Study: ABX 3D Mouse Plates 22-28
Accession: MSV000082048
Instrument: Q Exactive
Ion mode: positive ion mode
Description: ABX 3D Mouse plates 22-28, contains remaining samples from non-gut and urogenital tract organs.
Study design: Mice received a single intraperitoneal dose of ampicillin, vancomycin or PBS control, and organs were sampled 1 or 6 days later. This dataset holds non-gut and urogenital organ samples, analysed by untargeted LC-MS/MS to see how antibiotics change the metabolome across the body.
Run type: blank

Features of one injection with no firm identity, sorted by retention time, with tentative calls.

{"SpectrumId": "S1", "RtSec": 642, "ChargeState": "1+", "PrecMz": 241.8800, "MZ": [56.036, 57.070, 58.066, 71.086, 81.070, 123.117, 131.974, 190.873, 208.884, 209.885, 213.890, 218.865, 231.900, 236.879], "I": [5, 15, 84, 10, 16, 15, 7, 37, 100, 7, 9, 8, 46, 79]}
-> Reads as inorganic or metal-containing ion. This scan alone may not settle the call. Estimated probability 0.77.

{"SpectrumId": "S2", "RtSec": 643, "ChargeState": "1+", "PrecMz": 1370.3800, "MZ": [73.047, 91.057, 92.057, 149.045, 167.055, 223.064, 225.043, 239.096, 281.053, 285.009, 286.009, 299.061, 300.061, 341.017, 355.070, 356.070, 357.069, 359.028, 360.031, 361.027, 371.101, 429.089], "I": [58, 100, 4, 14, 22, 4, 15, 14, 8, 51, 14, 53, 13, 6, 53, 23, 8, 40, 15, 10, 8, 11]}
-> Reads as siloxane background ion. Estimated probability 0.95.

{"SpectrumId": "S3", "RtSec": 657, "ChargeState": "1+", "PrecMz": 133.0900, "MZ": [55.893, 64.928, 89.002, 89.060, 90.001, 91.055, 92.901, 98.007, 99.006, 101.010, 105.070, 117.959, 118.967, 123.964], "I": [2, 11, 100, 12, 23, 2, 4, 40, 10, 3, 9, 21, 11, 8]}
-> No annotation.
